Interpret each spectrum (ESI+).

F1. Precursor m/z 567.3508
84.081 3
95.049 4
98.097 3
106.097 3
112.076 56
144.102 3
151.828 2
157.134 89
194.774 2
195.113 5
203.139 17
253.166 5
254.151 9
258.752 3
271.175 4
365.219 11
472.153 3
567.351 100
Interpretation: Best ion formula, uncertain: C27H47N6O7+. Confidence 0.51. Elutes at 95 s.
Fragment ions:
  95.049: C6H7O+
  112.076: C6H10NO+
  157.134: C8H17N2O+
  195.113: C10H15N2O2+
  203.139: C9H19N2O3+
  253.166: C12H21N4O2+
  254.151: C12H20N3O3+
  365.219: C18H29N4O4+
  567.351: C27H47N6O7+ (precursor)

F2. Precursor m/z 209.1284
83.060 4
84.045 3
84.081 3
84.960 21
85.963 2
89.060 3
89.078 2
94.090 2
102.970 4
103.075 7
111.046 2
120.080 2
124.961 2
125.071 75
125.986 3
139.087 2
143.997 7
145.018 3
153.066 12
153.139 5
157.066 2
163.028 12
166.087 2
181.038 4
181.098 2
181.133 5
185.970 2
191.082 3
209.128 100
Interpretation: Ion formula C11H17N2O2+; adduct and structure open. A better scan would help confirm this. Confidence 0.96. Elutes at 76 s.
Fragment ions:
  83.060: C4H7N2+
  84.045: C4H6NO+
  84.081: C5H10N+
  103.075: C5H11O2+
  125.071: C6H9N2O+ loss of C5H8O
  153.066: C7H9N2O2+ loss of C4H8
  153.139: C9H17N2+ loss of C2O2
  181.133: C10H17N2O+ loss of CO
  209.128: C11H17N2O2+ (precursor)

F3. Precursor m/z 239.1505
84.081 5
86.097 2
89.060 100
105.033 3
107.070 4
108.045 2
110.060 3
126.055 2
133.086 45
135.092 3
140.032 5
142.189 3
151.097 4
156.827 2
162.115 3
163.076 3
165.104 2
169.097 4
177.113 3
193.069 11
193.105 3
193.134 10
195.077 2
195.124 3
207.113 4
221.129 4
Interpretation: Likely pentaethylene glycol, OCCOCCOCCOCCOCCO (C10H22O6, [M+H]+). Confidence 0.86. Elutes at 56 s.
Chance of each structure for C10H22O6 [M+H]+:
  pentaethylene glycol, OCCOCCOCCOCCOCCO, p=0.86
  something else, p=0.14
Fragment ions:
  89.060: C4H9O2+ (piece *CCOCCO)
  133.086: C6H13O3+ (piece *CCOCCOCCO)
  151.097: C6H15O4+ (piece *OCCOCCOCCO)

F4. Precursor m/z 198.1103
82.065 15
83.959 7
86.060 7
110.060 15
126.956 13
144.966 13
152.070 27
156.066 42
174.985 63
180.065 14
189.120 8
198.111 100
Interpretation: Ion formula C8H17NNaO3+; adduct and structure open. This ion alone may not settle the call. Elutes at 76 s.

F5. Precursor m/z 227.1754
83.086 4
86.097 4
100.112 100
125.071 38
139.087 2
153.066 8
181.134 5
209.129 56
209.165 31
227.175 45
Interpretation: C12H23N2O2+; most likely C12H22N2O2 as [M+H]+. No structure assigned. Confidence 0.76. Elutes at 77 s.
Chance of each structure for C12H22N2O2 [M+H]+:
  1,8-diazacyclotetradecane-2,7-dione, O=C1CCCCC(=O)NCCCCCCN1, p=0.25
  something else, p=0.75
Fragment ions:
  100.112: C6H14N+
  125.071: C6H9N2O+
  181.134: C10H17N2O+ loss of C2H6O
  209.165: C12H21N2O+ loss of H2O
  227.175: C12H23N2O2+ (precursor)

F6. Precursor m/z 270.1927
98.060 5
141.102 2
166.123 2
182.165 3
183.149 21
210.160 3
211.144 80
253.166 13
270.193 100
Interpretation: Tentatively cyclo(L-Leu-Arg), CC(C)CC1NC(=O)C(CCCNC(=N)N)NC1=O or a related isomer (C12H23N5O2, [M+H]+). Confidence 0.51. Elutes at 58 s.
Chance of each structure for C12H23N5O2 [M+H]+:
  cyclo(L-Leu-Arg), CC(C)CC1NC(=O)C(CCCNC(=N)N)NC1=O, p=0.36
  CCC(C)C1NC(=O)C(CCCNC(=N)N)NC1=O (in silico), p=0.08
  something else, p=0.56
Fragment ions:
  98.060: C5H8NO+
  183.149: C10H19N2O+ loss of C2H5N3O
  211.144: C11H19N2O2+ loss of CH5N3
  253.166: C12H21N4O2+ loss of NH3
  270.193: C12H24N5O2+ (precursor)

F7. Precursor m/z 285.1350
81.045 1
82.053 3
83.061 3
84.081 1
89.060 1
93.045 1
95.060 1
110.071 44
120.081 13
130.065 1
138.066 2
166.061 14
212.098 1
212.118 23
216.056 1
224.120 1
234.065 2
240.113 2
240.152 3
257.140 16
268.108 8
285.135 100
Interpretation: [M+H]+ of C15H16N4O2; probably CYCLO(-HIS-PHE), O=C1NC(Cc2cnc[nH]2)C(=O)NC1Cc1ccccc1 or a near isomer. Class: Carboxylic acids and derivatives. Confidence 0.71. Elutes at 59 s.
Chance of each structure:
  CYCLO(-HIS-PHE), O=C1NC(Cc2cnc[nH]2)C(=O)NC1Cc1ccccc1 as [M+H]+, p=0.71
  Phe-his, NC(Cc1ccccc1)C(=O)NC(Cc1cnc[nH]1)C(=O)O as [M+H-H2O]+, p=0.09
  something else, p=0.20
Fragment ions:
  83.061: C4H7N2+
  110.071: C5H8N3+
  120.081: C8H10N+
  166.061: C7H8N3O2+
  212.118: C13H14N3+ loss of C2H3NO2
  240.113: C14H14N3O+ loss of CH3NO
  257.140: C14H17N4O+ loss of CO
  268.108: C15H14N3O2+ loss of NH3
  285.135: C15H17N4O2+ (precursor)

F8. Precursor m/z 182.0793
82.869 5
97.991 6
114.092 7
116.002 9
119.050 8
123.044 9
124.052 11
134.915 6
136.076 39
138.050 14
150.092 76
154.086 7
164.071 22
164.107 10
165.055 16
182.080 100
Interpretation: Best ion formula, uncertain: C7H13NNaO3+. A better scan would help confirm this. Elutes at 65 s.

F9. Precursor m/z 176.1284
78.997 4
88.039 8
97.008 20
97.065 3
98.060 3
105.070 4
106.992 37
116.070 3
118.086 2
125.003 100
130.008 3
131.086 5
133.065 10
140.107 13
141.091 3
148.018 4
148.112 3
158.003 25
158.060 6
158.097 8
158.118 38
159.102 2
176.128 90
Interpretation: C8H18NO3+; most likely C8H17NO3 as [M+H]+. No structure assigned. Much of the strong signal is not assigned to this ion. Elutes at 81 s.

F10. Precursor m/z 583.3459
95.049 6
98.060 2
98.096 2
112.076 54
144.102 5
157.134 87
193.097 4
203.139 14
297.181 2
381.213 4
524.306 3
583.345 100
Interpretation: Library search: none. Tentative formulas, best first: C27H47N6O8+ (98% of fragment height). Fragments with one fitting formula: 157.134 C8H17N2O+, 112.076 C6H10NO+, 95.049 C6H7O+. Elutes at 93 s.

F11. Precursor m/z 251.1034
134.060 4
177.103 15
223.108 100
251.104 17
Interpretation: Best ion formula, uncertain: C12H15N2O4+. Confidence 0.70. Elutes at 83 s.
Fragment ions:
  177.103: C10H13N2O+ loss of C2H2O3
  223.108: C11H15N2O3+ loss of CO
  251.104: C12H15N2O4+ (precursor)

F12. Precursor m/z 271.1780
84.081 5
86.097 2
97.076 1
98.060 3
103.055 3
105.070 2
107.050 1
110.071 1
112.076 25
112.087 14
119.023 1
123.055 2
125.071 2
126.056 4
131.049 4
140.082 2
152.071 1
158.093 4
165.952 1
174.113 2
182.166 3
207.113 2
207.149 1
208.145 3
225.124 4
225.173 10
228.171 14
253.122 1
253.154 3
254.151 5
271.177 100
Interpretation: Best ion formula, uncertain: C12H23N4O3+. Confidence 0.79. Elutes at 90 s.
Fragment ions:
  84.081: C5H10N+
  86.097: C5H12N+
  97.076: C5H9N2+
  98.060: C5H8NO+
  103.055: C8H7+
  105.070: C8H9+
  107.050: C7H7O+
  110.071: C5H8N3+
  112.076: C6H10NO+
  112.087: C5H10N3+
  123.055: C6H7N2O+
  125.071: C6H9N2O+
  126.056: C6H8NO2+
  131.049: C9H7O+
  140.082: C6H10N3O+
  158.093: C6H12N3O2+
  174.113: C8H16NO3+ loss of C4H7N3
  182.166: C10H20N3+ loss of C2H3NO3
  207.113: C11H15N2O2+ loss of CH8N2O
  208.145: C11H18N3O+ loss of CH5NO2
  225.124: C11H17N2O3+ loss of CH6N2
  228.171: C11H22N3O2+ loss of HNCO
  254.151: C12H20N3O3+ loss of NH3
  271.177: C12H23N4O3+ (precursor)

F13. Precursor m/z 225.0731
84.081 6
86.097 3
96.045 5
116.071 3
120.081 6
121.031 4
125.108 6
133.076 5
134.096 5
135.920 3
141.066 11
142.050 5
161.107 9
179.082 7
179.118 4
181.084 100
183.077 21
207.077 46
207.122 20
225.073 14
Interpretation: Best ion formula, uncertain: C9H14NaO5+. This ion alone may not settle the call. Confidence 0.87. Elutes at 94 s.
Fragment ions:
  181.084: C8H14NaO3+ loss of CO2
  225.073: C9H14NaO5+ (precursor)

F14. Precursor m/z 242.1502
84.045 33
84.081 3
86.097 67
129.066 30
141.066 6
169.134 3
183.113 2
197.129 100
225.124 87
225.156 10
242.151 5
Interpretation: Tentatively CC(C)CC1NC(=O)C(CCC(N)=O)NC1=O or a related isomer (C11H19N3O3, [M+H]+). Class: Carboxylic acids and derivatives. Confidence 0.64. Elutes at 66 s.
Chance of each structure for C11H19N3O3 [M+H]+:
  CC(C)CC1NC(=O)C(CCC(N)=O)NC1=O, p=0.64
  3-(5-butan-2-yl-3,6-dioxopiperazin-2-yl)propanamide, CCC(C)C1NC(=O)C(CCC(N)=O)NC1=O (in silico), p=0.03
  something else, p=0.33
Fragment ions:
  84.045: C4H6NO+
  86.097: C5H12N+
  129.066: C5H9N2O2+
  141.066: C6H9N2O2+
  197.129: C10H17N2O2+ loss of CH3NO
  225.124: C11H17N2O3+ loss of NH3
  242.151: C11H20N3O3+ (precursor)

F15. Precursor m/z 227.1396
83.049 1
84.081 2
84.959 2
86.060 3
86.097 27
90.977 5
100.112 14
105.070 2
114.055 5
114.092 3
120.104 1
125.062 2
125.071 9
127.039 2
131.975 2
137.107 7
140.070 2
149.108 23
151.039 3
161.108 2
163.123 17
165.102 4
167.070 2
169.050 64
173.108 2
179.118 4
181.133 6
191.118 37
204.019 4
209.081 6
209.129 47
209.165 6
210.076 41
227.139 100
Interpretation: C11H19N2O3+; most likely C11H18N2O3 as [M+H]+. No structure assigned. Confidence 0.73. Elutes at 90 s.
Fragment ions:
  86.060: C4H8NO+
  86.097: C5H12N+
  100.112: C6H14N+
  114.055: C5H8NO2+
  114.092: C6H12NO+
  125.071: C6H9N2O+
  137.107: C8H13N2+ loss of C3H6O3
  149.108: C9H13N2+ loss of C2H6O3
  163.123: C10H15N2+ loss of CH2O2 + H2O
  165.102: C9H13N2O+ loss of C2H6O2
  179.118: C10H15N2O+ loss of CH4O2
  181.133: C10H17N2O+ loss of CH2O2
  191.118: C11H15N2O+ loss of 2 H2O
  209.129: C11H17N2O2+ loss of H2O
  227.139: C11H19N2O3+ (precursor)

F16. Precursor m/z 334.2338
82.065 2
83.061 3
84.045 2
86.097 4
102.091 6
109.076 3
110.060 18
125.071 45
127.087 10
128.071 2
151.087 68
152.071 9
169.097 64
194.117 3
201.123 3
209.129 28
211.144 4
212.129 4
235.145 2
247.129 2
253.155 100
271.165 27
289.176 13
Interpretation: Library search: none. Tentative formulas, best first: C15H32N3O5+ (85% of fragment height). Mass differences fit C2H7N to 289.176. Fragments with one fitting formula: 127.087 C6H11N2O+, 125.071 C6H9N2O+, 110.060 C6H8NO+, 102.091 C5H12NO+. Elutes at 60 s.

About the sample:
Species: Bacillus subtilis
Acquired on: Q Exactive
Dataset: Bacillus-Fungus interaction IV
